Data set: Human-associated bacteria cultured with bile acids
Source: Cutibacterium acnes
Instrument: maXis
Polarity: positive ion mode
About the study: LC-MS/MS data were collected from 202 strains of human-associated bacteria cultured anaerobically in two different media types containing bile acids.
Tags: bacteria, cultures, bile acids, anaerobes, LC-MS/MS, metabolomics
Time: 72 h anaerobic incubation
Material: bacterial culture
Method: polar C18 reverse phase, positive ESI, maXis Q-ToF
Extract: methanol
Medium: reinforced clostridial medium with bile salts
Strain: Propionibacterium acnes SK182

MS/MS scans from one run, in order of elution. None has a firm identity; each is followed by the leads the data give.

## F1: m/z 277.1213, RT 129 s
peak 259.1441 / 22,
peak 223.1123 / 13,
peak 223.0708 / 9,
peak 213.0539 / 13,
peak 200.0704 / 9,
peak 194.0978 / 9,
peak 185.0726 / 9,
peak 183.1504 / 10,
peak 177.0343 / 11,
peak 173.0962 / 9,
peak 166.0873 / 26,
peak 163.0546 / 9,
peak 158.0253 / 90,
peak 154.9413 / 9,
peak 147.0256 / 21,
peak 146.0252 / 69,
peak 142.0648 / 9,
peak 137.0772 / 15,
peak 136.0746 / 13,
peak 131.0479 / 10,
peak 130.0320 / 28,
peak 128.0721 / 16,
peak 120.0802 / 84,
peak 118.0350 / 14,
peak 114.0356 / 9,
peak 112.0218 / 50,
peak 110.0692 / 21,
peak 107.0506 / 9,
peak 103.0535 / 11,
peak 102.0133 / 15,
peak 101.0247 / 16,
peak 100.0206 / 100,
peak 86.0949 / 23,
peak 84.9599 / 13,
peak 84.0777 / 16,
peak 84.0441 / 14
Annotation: By mass alone: 163.0546 C13H7+, 142.0648 C10H8N+, 120.0802 C8H10N+, 103.0535 C8H7+, 84.0441 C4H6NO+. Possible markers: 120.0802 (phenylalanine immonium).

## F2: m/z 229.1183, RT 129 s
peak 225.1125 / 3,
peak 205.9417 / 2,
peak 205.0118 / 3,
peak 203.0645 / 2,
peak 197.1025 / 2,
peak 183.1130 / 9 C9H15N2O2+ (CH2O2 lost),
peak 183.0898 / 3,
peak 169.0994 / 3,
peak 163.9416 / 5,
peak 162.1046 / 2,
peak 155.1172 / 4,
peak 153.1419 / 3,
peak 144.0756 / 3,
peak 141.1007 / 6,
peak 139.9996 / 2,
peak 138.0927 / 6,
peak 118.9457 / 4,
peak 118.0849 / 8 C5H12NO2+,
peak 117.0751 / 8,
peak 116.0704 / 40 C5H10NO2+,
peak 114.0588 / 2,
peak 113.1074 / 2,
peak 110.0703 / 6,
peak 107.0832 / 3,
peak 100.0478 / 2,
peak 86.0955 / 40 C5H12N+,
peak 85.0483 / 3,
peak 84.0434 / 100 C4H6NO+
Annotation: Ion C10H17N2O4+, likely [M+H]+ of C10H16N2O4; structure open. Class: Carboxylic acids and derivatives.

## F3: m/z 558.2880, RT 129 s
peak 519.2091 / 11,
peak 501.2773 / 9,
peak 474.2172 / 11 C19H32N5O9+ (C4H8N2 lost),
peak 431.2300 / 20,
peak 430.2306 / 47,
peak 417.1754 / 18 C20H25N4O6+,
peak 353.1587 / 11 C18H25O7+,
peak 350.1342 / 10 C16H20N3O6+,
peak 348.0032 / 11,
peak 317.1917 / 9 C12H25N6O4+,
peak 304.1343 / 25,
peak 285.1183 / 12,
peak 284.1615 / 26 C14H18N7+,
peak 282.0345 / 10,
peak 261.1673 / 10,
peak 260.1557 / 18,
peak 257.1689 / 14,
peak 256.1651 / 17 C12H22N3O3+,
peak 247.1118 / 56 C18H15O+,
peak 231.1064 / 10,
peak 230.1137 / 16,
peak 229.1557 / 12 C14H19N3+•,
peak 211.1101 / 15 C15H15O+,
peak 198.0856 / 19,
peak 187.0707 / 14 C7H11N2O4+,
peak 177.0685 / 10 C14H9+,
peak 175.1202 / 11,
peak 172.0790 / 13,
peak 171.0764 / 100 C7H11N2O3+,
peak 147.0786 / 62 C8H9N3+•,
peak 143.0816 / 15 C6H11N2O2+,
peak 142.0603 / 11 C5H8N3O2+,
peak 132.0993 / 10,
peak 130.0495 / 15 C5H8NO3+,
peak 129.0667 / 11,
peak 86.0589 / 12 C4H8NO+
Annotation: Ion C23H40N7O9+, likely [M+H]+ of C23H39N7O9; structure open. This scan alone may not settle the call.

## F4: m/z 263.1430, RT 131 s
peak 250.1030 / 9,
peak 248.1825 / 10,
peak 244.1646 / 28,
peak 226.1596 / 9,
peak 209.1236 / 7,
peak 197.1049 / 7,
peak 195.0783 / 74 C6H15N2O3S+ (C5H8 lost),
peak 177.0764 / 7,
peak 171.0777 / 8,
peak 167.0827 / 42,
peak 158.0255 / 7,
peak 157.1339 / 31 C8H17N2O+,
peak 157.0966 / 10 C7H13N2O2+,
peak 154.9873 / 9,
peak 147.1143 / 25,
peak 144.1040 / 9,
peak 140.0505 / 7,
peak 136.0744 / 11 C8H10NO+,
peak 130.0639 / 11 C9H8N+,
peak 129.1014 / 16 C6H13N2O+,
peak 123.0688 / 7,
peak 122.0595 / 25 C7H8NO+,
peak 120.0805 / 11 C8H10N+,
peak 116.0696 / 11 C5H10NO2+,
peak 114.0903 / 7 C6H12NO+,
peak 112.0867 / 7,
peak 110.0695 / 41,
peak 107.0518 / 7 C4H11OS+,
peak 105.0009 / 8 C3H5O2S+,
peak 104.0519 / 10 C4H10NS+,
peak 96.0402 / 7,
peak 95.0592 / 11 C5H7N2+,
peak 87.0948 / 7,
peak 86.0951 / 100 C5H12N+,
peak 84.0810 / 43 C5H10N+,
peak 84.0432 / 30 C4H6NO+
Annotation: Tentatively H-Ile-Met-OH, CCC(C)C(N)C(=O)NC(CCSC)C(=O)O or a related isomer (C11H22N2O3S, [M+H]+). Class: Carboxylic acids and derivatives. This scan alone may not settle the call.
Possible structures for C11H22N2O3S [M+H]+ (probability): Leu-met, CSCCC(NC(=O)C(N)CC(C)C)C(=O)O 0.15; H-Ile-Met-OH, CCC(C)C(N)C(=O)NC(CCSC)C(=O)O 0.05; other 0.80

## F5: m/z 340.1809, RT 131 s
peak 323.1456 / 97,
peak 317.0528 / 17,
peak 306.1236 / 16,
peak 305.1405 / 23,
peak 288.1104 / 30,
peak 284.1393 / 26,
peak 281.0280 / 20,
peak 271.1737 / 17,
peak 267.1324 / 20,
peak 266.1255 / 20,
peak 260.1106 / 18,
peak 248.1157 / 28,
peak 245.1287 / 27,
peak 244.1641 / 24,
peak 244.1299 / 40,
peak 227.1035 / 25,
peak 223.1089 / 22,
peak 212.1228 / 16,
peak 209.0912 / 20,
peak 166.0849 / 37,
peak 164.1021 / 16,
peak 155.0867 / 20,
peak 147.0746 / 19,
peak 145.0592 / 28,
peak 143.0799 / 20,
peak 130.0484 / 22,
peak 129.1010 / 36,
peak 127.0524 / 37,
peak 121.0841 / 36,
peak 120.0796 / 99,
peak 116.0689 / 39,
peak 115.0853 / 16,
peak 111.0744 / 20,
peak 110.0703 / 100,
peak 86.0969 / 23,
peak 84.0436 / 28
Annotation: By mass alone: 120.0796 C8H10N+, 115.0853 C5H11N2O+, 110.0703 C5H8N3+, 86.0969 C5H12N+, 84.0436 C4H6NO+. Possible markers: 120.0796 (phenylalanine immonium), 110.0703 (histidine immonium), 86.0969 (leucine or isoleucine immonium).

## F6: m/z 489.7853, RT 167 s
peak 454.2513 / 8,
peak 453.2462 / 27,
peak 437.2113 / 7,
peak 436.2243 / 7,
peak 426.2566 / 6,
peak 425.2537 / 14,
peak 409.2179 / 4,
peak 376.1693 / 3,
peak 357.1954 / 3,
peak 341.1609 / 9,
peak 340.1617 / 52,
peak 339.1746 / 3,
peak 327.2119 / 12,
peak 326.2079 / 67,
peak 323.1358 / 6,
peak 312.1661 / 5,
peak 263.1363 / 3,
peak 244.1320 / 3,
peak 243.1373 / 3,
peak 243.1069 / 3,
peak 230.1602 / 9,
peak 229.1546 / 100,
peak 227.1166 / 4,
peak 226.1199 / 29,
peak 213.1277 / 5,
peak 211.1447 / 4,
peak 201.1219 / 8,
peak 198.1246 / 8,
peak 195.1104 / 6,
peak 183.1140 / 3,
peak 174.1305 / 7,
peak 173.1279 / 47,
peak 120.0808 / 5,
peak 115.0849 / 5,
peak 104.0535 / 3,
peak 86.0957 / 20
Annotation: By mass alone: 120.0808 C8H10N+, 86.0957 C5H12N+. Possible markers: 86.0957 (leucine or isoleucine immonium).

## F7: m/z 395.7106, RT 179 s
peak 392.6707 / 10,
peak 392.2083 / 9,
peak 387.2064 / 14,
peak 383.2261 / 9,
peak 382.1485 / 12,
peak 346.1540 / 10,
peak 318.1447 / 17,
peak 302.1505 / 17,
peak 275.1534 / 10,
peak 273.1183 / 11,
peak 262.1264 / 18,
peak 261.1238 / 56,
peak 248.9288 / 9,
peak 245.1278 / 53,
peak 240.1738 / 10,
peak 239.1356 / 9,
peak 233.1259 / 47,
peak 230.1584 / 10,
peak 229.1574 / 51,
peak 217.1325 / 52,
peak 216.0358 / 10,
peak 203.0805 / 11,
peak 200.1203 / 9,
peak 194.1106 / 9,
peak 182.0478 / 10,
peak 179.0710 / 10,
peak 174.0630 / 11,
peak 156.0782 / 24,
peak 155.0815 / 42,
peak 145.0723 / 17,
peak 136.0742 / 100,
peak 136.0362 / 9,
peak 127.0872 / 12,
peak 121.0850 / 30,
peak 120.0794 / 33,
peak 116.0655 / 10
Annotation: By mass alone: 121.0850 C5H13O3+, 120.0794 C8H10N+. Possible markers: 120.0794 (phenylalanine immonium).

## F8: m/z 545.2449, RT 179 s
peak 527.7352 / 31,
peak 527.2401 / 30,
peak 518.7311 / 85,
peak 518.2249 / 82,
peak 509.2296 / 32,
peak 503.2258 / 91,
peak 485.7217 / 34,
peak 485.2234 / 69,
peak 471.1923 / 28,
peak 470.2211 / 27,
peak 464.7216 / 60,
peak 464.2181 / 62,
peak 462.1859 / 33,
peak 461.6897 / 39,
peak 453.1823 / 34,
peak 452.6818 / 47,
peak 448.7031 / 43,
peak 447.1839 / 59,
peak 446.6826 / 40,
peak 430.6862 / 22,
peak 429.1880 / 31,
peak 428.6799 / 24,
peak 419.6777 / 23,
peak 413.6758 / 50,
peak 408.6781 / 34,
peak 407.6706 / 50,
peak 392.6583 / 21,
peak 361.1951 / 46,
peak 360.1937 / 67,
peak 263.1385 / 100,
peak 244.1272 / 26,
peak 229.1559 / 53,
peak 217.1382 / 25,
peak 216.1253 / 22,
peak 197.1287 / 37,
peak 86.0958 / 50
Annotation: Losses from the precursor: C2H4O2 to 485.2234. By mass alone: 86.0958 C5H12N+. Possible markers: 86.0958 (leucine or isoleucine immonium).

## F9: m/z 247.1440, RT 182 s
peak 245.1282 / 5,
peak 238.9630 / 5,
peak 230.0873 / 5,
peak 206.0905 / 4,
peak 205.0989 / 5,
peak 202.1207 / 11 C13H16NO+ (CH3NO lost),
peak 197.0760 / 5,
peak 183.0372 / 4,
peak 177.0363 / 5,
peak 175.1364 / 11,
peak 174.1296 / 40,
peak 173.0218 / 5,
peak 170.1362 / 6,
peak 169.9967 / 4,
peak 164.0479 / 5,
peak 163.0057 / 5,
peak 159.1064 / 18,
peak 157.1001 / 18 C12H13+ (C2H6N2O2 lost),
peak 149.0710 / 4 C8H9N2O+ (C6H10O lost),
peak 148.0901 / 4,
peak 145.0859 / 5,
peak 136.0788 / 5,
peak 130.0625 / 5,
peak 121.0801 / 4,
peak 121.0604 / 5,
peak 120.0794 / 100 C8H10N+,
peak 113.0348 / 15 C4H5N2O2+,
peak 105.0672 / 6,
peak 104.0106 / 7,
peak 103.0534 / 10 C8H7+,
peak 100.0766 / 27,
peak 96.0802 / 5 C6H10N+,
peak 91.0550 / 7,
peak 87.0983 / 7,
peak 85.0387 / 10 C3H5N2O+,
peak 84.9576 / 5
Annotation: Tentative composition C14H19N2O2+.

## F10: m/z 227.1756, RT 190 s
peak 227.1781 / 6,
peak 224.0290 / 6,
peak 199.1754 / 4,
peak 182.1571 / 25,
peak 181.0956 / 11,
peak 168.0748 / 4,
peak 167.0739 / 9,
peak 164.0379 / 6,
peak 155.1587 / 4,
peak 155.0715 / 8,
peak 154.1577 / 58 C10H20N+ (C2H3NO2 lost),
peak 147.1011 / 8,
peak 141.0655 / 8 C6H9N2O2+ (C6H14 lost),
peak 140.9627 / 5,
peak 137.0605 / 7,
peak 128.0175 / 5,
peak 127.0934 / 5,
peak 125.0692 / 8,
peak 124.0860 / 8,
peak 121.0229 / 7,
peak 114.0912 / 33 C6H12NO+,
peak 114.0385 / 6,
peak 113.0702 / 5 C5H9N2O+,
peak 113.0357 / 5,
peak 112.9923 / 9,
peak 112.1092 / 5,
peak 109.0796 / 6,
peak 107.0517 / 8,
peak 98.0973 / 26,
peak 97.0640 / 9 C6H9O+,
peak 86.0960 / 100 C5H12N+
Annotation: The ion is C12H23N2O2+. This scan alone may not settle the call.
Possible structures (probability): Cyclo(L-leucyl-leucyl), CC(C)CC1NC(=O)C(CC(C)C)NC1=O as [M+H]+ 0.13; Leucylleucine, CC(C)CC(N)C(=O)NC(CC(C)C)C(=O)O as [M+H-H2O]+ 0.04; Cyclo-(Leu-Ile), CCC(C)C1N=C(O)C(CC(C)C)N=C1O as [M+H]+ 0.04; other 0.79

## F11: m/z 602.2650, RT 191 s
peak 602.2690 / 6 C29H40N5O7S+ precursor,
peak 545.6052 / 5,
peak 529.3012 / 5,
peak 527.7698 / 6,
peak 519.2650 / 6,
peak 516.7247 / 6,
peak 503.2197 / 8 C26H35N2O6S+ (C3H5N3O lost),
peak 487.1932 / 9 C27H27N4O5+,
peak 476.2061 / 5,
peak 460.2054 / 6,
peak 423.1328 / 6 C18H23N4O6S+,
peak 421.7990 / 5,
peak 395.2928 / 5,
peak 360.1887 / 15,
peak 340.1313 / 31 C15H22N3O4S+,
peak 329.1818 / 7 C14H25N4O5+,
peak 312.1227 / 6,
peak 302.1477 / 5,
peak 291.1328 / 5 C15H19N2O4+,
peak 263.1360 / 17,
peak 247.1412 / 5,
peak 246.1340 / 8,
peak 245.1278 / 47 C14H17N2O2+,
peak 243.0764 / 12 C13H11N2O3+,
peak 240.1393 / 5,
peak 229.1557 / 8,
peak 218.1341 / 16,
peak 217.1321 / 100 C13H17N2O+,
peak 213.1272 / 5 C15H17O+,
peak 183.1491 / 10 C10H19N2O+,
peak 167.0831 / 14,
peak 155.0831 / 7,
peak 136.0736 / 7,
peak 120.0821 / 6,
peak 116.0688 / 24,
peak 86.0974 / 13
Annotation: Ion C29H40N5O7S+, likely [M+H]+ of C29H39N5O7S; structure open. This scan alone may not settle the call.
Possible structures for C29H39N5O7S [M+H]+ (probability): CSCCC(NC(=O)C1CCC(=O)N1)C(=O)N1CCCC1C(=O)NC(Cc1ccccc1)C(=O)N1CCCC1C(=O)O (in silico) 0.18; other 0.82

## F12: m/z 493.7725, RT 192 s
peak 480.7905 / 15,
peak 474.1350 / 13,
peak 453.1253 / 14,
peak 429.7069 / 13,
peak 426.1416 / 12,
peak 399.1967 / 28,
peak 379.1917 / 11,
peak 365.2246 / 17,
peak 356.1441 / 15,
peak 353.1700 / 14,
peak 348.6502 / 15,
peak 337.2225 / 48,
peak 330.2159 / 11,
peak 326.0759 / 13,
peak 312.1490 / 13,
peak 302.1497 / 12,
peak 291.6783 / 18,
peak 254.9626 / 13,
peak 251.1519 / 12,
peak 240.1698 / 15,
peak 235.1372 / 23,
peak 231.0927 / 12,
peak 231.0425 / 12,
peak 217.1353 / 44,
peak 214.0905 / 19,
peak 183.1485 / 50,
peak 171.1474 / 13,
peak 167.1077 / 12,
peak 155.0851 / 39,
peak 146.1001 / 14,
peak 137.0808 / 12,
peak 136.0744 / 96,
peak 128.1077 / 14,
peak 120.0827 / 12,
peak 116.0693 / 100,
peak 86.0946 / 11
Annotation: By mass alone: 155.0851 C12H11+, 116.0693 C5H10NO2+.

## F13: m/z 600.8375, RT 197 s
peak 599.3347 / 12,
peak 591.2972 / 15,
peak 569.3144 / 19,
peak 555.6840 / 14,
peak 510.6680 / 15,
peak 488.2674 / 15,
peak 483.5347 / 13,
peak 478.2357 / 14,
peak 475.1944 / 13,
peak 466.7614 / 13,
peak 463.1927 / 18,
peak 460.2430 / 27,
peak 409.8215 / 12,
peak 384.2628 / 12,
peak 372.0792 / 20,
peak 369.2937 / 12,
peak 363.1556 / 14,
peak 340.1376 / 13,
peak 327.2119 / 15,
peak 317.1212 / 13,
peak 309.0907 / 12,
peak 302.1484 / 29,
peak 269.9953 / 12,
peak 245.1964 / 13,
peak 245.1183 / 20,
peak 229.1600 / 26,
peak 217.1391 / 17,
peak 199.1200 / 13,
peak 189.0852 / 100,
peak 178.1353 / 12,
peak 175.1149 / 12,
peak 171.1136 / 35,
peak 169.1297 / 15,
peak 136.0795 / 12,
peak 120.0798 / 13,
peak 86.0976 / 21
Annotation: By mass alone: 120.0798 C8H10N+.

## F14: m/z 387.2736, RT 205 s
peak 385.0557 / 2,
peak 223.1447 / 3,
peak 206.1328 / 18,
peak 205.1315 / 100,
peak 196.1272 / 3,
peak 179.1227 / 4,
peak 178.1213 / 16 C11H16NO+
Annotation: Tentative composition C20H36N4NaO2+. This scan alone may not settle the call.

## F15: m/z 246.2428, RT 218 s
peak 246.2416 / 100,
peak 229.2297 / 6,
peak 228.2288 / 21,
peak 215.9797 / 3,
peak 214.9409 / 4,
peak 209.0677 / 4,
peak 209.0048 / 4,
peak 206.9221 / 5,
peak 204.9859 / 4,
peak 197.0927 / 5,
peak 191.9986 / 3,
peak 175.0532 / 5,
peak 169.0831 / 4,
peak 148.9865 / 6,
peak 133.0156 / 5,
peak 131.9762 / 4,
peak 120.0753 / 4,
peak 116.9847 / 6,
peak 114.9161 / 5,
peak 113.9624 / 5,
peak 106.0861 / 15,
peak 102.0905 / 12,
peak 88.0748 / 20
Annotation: The ion is C14H32NO2+.

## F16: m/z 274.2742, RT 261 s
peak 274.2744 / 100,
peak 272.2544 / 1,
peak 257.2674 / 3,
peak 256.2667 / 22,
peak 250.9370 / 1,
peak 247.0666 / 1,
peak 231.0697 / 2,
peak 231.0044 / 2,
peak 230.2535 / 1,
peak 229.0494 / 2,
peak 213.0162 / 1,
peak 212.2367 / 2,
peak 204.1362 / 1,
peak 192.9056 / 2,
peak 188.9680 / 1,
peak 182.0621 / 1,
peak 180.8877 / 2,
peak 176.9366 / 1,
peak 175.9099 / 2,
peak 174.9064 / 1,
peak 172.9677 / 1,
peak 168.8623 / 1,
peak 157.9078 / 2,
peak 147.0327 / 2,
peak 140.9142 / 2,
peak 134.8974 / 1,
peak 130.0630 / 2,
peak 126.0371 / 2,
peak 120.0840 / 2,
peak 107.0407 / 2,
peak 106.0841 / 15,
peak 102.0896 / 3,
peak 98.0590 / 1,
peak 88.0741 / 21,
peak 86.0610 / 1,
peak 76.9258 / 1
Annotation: The ion is C16H36NO2+.
